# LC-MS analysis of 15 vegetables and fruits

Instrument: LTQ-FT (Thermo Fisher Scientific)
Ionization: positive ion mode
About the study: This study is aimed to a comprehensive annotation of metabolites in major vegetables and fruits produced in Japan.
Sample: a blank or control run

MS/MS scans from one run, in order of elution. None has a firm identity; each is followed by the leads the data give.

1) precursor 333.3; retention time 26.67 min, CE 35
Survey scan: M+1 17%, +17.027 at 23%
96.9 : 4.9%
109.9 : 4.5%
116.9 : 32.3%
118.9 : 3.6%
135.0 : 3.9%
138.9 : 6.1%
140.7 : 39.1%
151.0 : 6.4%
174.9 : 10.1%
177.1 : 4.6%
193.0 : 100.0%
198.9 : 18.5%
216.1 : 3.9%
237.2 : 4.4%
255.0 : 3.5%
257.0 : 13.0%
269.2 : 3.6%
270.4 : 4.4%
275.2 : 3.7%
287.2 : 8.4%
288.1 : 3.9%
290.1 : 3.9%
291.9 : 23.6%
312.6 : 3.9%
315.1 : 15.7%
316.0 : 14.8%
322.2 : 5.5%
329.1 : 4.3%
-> Ion formula probably C19H41O4+. This spectrum alone may not be enough to confirm it.

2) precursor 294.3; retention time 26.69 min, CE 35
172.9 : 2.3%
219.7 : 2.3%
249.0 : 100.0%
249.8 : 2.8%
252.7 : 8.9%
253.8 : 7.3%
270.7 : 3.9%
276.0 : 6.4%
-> Ion formula probably C15H36NO4+. This spectrum alone may not be enough to confirm it.

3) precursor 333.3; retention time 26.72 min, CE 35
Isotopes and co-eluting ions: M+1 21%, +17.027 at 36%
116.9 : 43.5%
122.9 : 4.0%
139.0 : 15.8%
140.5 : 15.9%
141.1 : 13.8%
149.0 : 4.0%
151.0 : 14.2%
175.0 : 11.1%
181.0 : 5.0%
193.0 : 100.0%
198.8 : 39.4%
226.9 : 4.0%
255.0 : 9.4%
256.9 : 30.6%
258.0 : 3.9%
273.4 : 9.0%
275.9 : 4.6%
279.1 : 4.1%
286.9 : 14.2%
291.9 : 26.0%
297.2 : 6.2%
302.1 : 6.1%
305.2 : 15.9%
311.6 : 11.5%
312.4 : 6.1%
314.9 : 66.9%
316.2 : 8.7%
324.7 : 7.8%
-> Ion formula probably C19H41O4+. This spectrum alone may not be enough to confirm it.

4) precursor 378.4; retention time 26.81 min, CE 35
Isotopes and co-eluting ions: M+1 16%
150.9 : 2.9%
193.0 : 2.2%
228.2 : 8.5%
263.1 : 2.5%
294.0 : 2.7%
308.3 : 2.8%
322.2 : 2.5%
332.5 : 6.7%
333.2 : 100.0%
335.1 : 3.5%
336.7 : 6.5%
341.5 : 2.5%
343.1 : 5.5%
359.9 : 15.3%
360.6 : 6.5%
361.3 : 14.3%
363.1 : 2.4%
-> Ion formula probably C21H48NO4+. This spectrum alone may not be enough to confirm it.

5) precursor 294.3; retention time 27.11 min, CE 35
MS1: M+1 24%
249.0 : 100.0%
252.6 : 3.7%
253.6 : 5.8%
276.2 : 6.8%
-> Ion formula probably C15H36NO4+. This spectrum alone may not be enough to confirm it.

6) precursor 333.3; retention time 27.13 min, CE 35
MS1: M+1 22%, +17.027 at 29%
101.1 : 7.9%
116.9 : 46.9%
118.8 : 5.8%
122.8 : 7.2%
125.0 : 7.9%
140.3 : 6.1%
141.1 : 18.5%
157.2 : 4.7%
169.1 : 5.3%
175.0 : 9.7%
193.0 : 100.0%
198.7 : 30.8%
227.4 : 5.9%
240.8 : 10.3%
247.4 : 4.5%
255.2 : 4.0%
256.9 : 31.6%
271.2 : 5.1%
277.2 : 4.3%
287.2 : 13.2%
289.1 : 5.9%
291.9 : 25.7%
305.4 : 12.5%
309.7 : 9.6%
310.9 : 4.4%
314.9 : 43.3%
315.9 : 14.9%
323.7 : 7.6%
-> Ion formula probably C19H41O4+. This spectrum alone may not be enough to confirm it.

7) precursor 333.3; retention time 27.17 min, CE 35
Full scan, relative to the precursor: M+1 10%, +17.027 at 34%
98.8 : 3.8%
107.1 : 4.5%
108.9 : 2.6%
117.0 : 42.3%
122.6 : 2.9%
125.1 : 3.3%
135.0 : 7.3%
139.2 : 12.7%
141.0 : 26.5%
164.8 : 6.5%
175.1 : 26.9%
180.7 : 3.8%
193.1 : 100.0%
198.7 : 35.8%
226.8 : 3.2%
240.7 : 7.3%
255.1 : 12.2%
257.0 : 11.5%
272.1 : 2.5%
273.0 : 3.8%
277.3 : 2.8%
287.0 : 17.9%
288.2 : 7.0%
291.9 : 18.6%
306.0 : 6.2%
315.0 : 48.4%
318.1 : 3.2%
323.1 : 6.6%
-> Ion formula probably C19H41O4+. This spectrum alone may not be enough to confirm it.

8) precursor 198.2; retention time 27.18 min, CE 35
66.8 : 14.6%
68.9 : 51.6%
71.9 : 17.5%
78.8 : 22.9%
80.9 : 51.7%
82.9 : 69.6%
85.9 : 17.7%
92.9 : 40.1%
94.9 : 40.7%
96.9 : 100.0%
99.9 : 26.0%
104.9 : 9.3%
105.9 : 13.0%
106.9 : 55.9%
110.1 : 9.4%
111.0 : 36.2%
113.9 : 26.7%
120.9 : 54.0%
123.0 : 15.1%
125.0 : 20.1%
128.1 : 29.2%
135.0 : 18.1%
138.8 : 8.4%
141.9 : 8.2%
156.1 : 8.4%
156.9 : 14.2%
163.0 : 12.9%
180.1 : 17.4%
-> Ion formula probably C12H24NO+. This spectrum alone may not be enough to confirm it. The spectrum may be mixed.

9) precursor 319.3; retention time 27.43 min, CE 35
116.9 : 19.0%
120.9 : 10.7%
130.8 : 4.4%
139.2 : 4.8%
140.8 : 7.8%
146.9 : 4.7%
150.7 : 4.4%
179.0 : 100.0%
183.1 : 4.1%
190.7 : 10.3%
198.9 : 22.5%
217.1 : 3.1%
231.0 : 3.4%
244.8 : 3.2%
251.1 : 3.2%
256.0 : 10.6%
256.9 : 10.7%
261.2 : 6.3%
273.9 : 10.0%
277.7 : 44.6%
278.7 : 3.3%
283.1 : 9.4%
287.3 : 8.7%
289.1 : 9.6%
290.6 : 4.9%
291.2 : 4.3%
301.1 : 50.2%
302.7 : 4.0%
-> Ion formula probably C18H39O4+. This spectrum alone may not be enough to confirm it.

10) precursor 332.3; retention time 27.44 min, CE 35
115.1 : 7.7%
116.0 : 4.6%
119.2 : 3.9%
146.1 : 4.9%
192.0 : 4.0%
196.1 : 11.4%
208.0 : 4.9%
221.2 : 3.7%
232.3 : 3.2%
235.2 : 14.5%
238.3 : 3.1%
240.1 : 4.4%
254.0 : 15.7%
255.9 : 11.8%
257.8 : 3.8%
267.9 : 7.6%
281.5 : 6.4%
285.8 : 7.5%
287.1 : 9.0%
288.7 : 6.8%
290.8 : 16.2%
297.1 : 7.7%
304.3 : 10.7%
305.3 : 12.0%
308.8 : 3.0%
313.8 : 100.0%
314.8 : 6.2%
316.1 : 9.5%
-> Ion formula probably C18H38NO4+. This spectrum alone may not be enough to confirm it.

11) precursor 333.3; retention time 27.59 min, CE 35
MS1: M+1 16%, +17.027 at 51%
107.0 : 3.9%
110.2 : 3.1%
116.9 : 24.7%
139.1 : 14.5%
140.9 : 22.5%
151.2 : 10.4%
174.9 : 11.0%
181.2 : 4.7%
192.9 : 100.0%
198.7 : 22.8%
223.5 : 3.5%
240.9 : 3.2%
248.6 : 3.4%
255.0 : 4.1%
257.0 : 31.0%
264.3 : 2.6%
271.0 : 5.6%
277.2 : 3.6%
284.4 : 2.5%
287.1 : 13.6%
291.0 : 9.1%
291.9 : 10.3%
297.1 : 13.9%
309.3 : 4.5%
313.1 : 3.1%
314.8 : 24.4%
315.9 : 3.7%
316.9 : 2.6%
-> Ion formula probably C19H41O4+. This spectrum alone may not be enough to confirm it.

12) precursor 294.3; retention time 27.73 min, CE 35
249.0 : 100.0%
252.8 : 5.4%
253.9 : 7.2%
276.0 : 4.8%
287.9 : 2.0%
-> Ion formula probably C15H36NO4+. This spectrum alone may not be enough to confirm it.

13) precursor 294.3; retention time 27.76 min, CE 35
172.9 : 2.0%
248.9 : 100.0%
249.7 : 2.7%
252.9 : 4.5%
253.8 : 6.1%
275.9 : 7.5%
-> Ion formula probably C15H36NO4+. This spectrum alone may not be enough to confirm it.

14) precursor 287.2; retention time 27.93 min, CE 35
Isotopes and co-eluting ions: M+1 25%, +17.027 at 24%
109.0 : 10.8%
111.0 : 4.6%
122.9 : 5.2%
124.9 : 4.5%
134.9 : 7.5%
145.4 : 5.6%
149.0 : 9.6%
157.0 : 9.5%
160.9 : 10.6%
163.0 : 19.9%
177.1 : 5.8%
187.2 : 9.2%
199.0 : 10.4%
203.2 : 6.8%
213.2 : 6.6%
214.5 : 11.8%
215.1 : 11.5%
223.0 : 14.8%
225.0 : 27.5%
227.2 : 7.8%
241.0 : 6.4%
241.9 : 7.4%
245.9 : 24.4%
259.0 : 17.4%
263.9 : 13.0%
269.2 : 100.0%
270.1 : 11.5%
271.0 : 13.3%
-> Ion formula probably C16H31O4+. This spectrum alone may not be enough to confirm it.

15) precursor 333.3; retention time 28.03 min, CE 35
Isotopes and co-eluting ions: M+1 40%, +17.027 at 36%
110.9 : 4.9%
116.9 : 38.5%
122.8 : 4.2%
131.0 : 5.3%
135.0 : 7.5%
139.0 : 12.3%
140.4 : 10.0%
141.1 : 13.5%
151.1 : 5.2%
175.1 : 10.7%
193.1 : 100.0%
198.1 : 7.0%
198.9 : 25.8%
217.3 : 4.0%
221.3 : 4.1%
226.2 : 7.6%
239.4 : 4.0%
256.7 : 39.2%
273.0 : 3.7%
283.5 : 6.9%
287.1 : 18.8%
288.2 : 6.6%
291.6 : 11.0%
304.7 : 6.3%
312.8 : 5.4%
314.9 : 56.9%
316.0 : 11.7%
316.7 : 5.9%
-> Ion formula probably C19H41O4+. This spectrum alone may not be enough to confirm it.

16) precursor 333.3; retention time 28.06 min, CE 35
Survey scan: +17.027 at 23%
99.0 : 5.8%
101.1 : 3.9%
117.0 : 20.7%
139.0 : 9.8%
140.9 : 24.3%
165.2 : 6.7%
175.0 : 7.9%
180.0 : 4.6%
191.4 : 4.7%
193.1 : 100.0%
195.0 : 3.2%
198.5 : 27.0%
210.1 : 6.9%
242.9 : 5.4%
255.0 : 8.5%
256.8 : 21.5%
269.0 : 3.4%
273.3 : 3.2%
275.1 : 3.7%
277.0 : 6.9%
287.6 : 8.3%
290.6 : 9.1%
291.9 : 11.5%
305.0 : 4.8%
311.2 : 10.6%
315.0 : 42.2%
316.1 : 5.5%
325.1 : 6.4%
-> Ion formula probably C19H41O4+. This spectrum alone may not be enough to confirm it.

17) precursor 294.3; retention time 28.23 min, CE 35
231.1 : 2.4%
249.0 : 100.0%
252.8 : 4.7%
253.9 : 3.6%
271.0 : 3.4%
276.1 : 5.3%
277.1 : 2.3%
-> Ion formula probably C15H36NO4+. This spectrum alone may not be enough to confirm it.

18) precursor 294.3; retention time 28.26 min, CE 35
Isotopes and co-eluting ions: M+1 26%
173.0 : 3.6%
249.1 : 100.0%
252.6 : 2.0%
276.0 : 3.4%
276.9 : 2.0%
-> Ion formula probably C15H36NO4+. This spectrum alone may not be enough to confirm it.

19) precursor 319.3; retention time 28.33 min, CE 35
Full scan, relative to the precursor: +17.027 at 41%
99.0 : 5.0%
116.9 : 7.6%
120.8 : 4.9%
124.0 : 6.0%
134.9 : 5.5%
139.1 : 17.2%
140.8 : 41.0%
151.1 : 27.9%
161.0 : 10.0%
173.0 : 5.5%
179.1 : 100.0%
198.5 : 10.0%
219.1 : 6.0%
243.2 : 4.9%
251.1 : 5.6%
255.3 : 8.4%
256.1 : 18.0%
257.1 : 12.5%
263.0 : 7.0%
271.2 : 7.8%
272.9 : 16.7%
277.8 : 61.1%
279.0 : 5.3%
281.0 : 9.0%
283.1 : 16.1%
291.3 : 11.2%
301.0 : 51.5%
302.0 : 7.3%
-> Ion formula probably C18H39O4+. This spectrum alone may not be enough to confirm it.
